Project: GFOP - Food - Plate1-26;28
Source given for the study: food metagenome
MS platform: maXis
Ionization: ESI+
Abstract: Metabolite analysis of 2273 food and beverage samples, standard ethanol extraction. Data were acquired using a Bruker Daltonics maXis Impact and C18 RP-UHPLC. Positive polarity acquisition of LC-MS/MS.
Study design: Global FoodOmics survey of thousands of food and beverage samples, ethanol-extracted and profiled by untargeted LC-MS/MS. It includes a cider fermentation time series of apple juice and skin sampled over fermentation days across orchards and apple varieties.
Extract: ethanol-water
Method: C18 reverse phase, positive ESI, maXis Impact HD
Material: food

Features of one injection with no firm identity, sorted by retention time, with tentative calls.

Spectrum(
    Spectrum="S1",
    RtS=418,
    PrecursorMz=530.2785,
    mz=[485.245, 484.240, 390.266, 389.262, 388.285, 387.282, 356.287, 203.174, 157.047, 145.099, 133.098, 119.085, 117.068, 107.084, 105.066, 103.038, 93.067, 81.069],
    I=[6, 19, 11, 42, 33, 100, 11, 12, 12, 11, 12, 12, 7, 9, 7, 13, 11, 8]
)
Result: Mass differences fit C2H6O to 484.240, C2H8NO4P to 389.262. Small ions: 103.038 C4H7O3+.

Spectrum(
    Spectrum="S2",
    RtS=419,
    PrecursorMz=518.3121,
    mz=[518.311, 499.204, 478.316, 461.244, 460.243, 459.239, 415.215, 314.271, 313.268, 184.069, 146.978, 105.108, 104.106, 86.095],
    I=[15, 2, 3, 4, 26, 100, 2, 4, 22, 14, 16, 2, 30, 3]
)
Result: Mass differences fit C3H9N to 459.239. Small ions: 104.106 C5H14NO+.

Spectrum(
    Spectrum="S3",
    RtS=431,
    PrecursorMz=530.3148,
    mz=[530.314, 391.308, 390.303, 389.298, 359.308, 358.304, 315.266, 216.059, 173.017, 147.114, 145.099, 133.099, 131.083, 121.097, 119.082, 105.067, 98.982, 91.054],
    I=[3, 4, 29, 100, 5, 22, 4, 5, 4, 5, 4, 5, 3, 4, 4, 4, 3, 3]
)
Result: Ion formula probably C27H47NO7P+. The selected precursor is its M+2 isotope peak. Confidence 0.54.

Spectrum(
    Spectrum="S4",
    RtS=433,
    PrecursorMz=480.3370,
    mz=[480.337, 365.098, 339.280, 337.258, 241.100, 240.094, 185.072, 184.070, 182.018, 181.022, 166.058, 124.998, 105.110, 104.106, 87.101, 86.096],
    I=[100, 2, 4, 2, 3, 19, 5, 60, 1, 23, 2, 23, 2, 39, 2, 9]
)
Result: Small ions: 104.106 C5H14NO+, 86.096 C5H12N+.

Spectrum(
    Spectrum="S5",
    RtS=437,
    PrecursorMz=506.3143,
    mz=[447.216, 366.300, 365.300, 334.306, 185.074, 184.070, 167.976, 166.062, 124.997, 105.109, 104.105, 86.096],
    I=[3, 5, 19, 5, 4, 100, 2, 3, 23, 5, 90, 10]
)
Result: Small ions: 104.105 C5H14NO+, 86.096 C5H12N+.

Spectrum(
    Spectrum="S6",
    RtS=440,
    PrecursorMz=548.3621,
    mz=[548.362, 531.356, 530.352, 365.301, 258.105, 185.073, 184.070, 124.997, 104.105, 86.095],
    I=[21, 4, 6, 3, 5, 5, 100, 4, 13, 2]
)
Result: Ion formula probably C26H56NNaO7P+. This ion alone may not settle the call. Confidence 0.81.
Assigned peaks: 104.105 = C5H14NO+; 530.352 = C26H54NNaO6P+; 548.362 = C26H56NNaO7P+ (precursor)

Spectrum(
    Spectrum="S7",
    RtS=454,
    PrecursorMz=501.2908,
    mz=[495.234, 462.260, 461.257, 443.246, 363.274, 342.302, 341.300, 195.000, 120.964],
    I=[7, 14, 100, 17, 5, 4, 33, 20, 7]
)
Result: Ion formula probably C24H47NaO7P+. This ion alone may not settle the call. Some main peaks are unassigned, so the spectrum may be mixed.

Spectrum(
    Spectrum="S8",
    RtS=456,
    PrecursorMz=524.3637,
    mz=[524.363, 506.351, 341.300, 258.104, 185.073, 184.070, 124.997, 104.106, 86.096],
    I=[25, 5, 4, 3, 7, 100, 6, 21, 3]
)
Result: Ion formula C26H55NO7P+; adduct and structure open. A better scan would help confirm this.

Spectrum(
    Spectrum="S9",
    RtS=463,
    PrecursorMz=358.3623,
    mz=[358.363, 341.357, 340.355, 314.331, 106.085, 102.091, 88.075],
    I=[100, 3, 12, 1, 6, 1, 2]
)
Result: Small ions: 106.085 C4H12NO2+, 88.075 C4H10NO+.

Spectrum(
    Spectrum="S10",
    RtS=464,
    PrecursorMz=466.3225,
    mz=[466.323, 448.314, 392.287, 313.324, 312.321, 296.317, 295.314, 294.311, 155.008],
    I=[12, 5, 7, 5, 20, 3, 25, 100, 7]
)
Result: Ion formula probably C23H49NO6P+. A better scan would help confirm this.

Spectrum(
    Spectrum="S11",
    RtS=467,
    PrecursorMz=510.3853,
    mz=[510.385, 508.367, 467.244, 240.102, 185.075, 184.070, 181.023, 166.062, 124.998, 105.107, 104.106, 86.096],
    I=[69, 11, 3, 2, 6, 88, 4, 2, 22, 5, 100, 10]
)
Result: Small ions: 104.106 C5H14NO+, 86.096 C5H12N+.

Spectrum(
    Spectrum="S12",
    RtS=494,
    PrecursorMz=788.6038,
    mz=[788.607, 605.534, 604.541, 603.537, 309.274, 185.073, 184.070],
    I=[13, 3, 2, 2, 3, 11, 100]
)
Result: Ion formula probably C44H85NO8P+. The selected precursor is its M+2 isotope peak.

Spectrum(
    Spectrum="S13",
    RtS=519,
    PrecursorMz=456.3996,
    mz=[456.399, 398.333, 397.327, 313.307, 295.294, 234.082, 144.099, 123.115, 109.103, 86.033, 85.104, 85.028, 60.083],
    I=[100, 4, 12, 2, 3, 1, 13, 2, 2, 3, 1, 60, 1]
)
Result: Ion formula probably C27H54NO4+. A better scan would help confirm this. Confidence 0.81.
Assigned peaks: 85.028 = C4H5O2+; 397.327 = C24H45O4+; 456.399 = C27H54NO4+ (precursor)

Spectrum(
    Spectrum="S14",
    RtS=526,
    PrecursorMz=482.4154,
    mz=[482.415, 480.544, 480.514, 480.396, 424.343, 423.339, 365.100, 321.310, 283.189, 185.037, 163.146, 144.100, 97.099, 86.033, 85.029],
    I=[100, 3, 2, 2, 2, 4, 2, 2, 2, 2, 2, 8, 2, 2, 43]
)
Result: A weak lead: CAR 22:1, C29H56NO4, [M]+. A better scan would help confirm this. Confidence 0.53.
Assigned peaks: 85.029 = C4H5O2+; 163.146 = C12H19+; 482.415 = C29H56NO4+ (precursor)

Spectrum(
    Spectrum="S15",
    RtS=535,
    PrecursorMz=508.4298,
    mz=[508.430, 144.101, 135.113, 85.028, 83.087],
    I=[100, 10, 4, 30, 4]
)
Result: Ion formula probably C31H58NO4+. A better scan would help confirm this. Confidence 0.80.
Assigned peaks: 85.028 = C4H5O2+; 144.101 = C7H14NO2+; 508.430 = C31H58NO4+ (precursor)

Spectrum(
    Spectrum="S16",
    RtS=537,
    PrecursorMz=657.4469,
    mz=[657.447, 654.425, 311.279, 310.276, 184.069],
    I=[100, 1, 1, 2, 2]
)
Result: Ion formula probably C34H66NaO10+. This ion alone may not settle the call.

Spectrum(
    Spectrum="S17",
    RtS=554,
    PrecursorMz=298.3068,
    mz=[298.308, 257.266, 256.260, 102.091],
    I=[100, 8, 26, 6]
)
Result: Ion C19H40NO+, likely [M+H]+ of C19H39NO; structure open. Likely class: Fatty Acyls. Confidence 0.99.
Chance of each structure for C19H39NO [M+H]+: Hexadecanoic acid propylamide, CCCCCCCCCCCCCCCC(=O)NCCC: 0.15; Palmitoylisopropylamide, CCCCCCCCCCCCCCCC(=O)NC(C)C: 0.09; something else: 0.76
Assigned peaks: 102.091 = C5H12NO+; 256.260 = C16H34NO+; 298.308 = C19H40NO+ (precursor)

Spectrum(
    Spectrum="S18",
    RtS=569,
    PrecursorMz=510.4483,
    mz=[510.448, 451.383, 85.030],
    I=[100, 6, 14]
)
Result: Ion formula probably C31H60NO4+. A better scan would help confirm this. Confidence 0.87.
Assigned peaks: 85.030 = C4H5O2+; 510.448 = C31H60NO4+ (precursor)

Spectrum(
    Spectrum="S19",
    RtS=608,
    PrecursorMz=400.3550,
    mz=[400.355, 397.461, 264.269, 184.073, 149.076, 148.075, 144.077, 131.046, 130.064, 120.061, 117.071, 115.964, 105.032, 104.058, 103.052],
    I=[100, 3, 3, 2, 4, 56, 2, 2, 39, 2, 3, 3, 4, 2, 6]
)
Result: Tentative formulas, best first: C27H46NO+ (63% of fragment height). Top candidate: [M+H]+ of C27H45NO. If C27H46NO+: main product ions: 264.269 C18H34N+, 148.075 C9H10NO+, 130.064 C9H8N+, 117.071 C9H9+, 105.032 C7H5O+, 103.052 C8H7+.

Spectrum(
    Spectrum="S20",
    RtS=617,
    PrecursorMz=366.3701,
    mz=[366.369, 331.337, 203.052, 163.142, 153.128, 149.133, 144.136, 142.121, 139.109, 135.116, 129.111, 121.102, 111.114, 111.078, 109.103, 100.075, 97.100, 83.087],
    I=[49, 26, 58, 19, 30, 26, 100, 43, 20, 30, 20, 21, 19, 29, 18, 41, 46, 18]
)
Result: Ion formula probably C24H48NO+. Confidence 0.76.
Assigned peaks: 83.087 = C6H11+; 97.100 = C7H13+; 100.075 = C5H10NO+; 121.102 = C9H13+; 135.116 = C10H15+; 142.121 = C8H16NO+; 149.133 = C11H17+; 153.128 = C10H17O+; 331.337 = C24H43+; 366.369 = C24H48NO+ (precursor)

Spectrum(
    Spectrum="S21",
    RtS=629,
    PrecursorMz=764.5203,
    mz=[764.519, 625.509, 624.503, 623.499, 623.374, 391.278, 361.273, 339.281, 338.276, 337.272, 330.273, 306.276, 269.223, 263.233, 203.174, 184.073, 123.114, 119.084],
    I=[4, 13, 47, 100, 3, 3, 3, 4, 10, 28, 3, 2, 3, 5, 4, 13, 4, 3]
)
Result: Ion formula C43H75NO8P+; adduct and structure open.

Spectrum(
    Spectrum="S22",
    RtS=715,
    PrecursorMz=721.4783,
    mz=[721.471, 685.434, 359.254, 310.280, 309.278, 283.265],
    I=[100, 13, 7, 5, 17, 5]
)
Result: Ion C39H71NaO8P+, likely [M+Na]+ of C39H71O8P; structure open. Likely class: Glycerophospholipids. A better scan would help confirm this. Confidence 0.85.
Chance of each structure for C39H71O8P [M+Na]+: CCC=CCC=CCC=CCCCCCCCC(=O)OC(COC(=O)CCCCCCCCCCCCCCC)COP(=O)(O)OCC: 0.30; CCC=CCC=CCC=CCCCCCCCC(=O)OCC(COP(=O)(O)OCC)OC(=O)CCCCCCCCCCCCCCC (in silico): 0.05; CCCCC=CCCCCCCCC(=O)OCC(COP(=O)(O)OCC)OC(=O)CCCCCCCCCC=CCC=CCCCCC: 0.04; something else: 0.61
Assigned peaks: 283.265 = C18H35O2+; 721.471 = C39H71NaO8P+ (precursor)

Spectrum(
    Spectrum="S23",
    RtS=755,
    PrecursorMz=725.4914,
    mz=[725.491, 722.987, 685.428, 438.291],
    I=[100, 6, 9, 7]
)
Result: Ion formula probably C41H72O8P+. The selected precursor is its M+2 isotope peak.

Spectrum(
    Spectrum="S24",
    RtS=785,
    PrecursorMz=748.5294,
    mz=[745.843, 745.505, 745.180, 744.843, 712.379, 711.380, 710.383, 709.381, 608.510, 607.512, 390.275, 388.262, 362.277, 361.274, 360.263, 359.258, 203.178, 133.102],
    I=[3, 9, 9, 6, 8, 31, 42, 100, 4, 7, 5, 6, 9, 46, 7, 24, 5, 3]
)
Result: Ion formula C43H75NO7P+; adduct and structure open. Some main peaks are unassigned, so the spectrum may be mixed.

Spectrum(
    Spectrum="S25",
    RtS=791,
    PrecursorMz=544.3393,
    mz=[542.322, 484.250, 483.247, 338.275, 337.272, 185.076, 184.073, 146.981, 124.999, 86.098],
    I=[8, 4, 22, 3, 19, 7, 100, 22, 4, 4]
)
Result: Probably LPC 20:4, C28H50NO7P, as [M+H]+. Confidence 0.72.
Assigned peaks: 184.073 = C5H15NO4P+; 337.272 = C21H37O3+
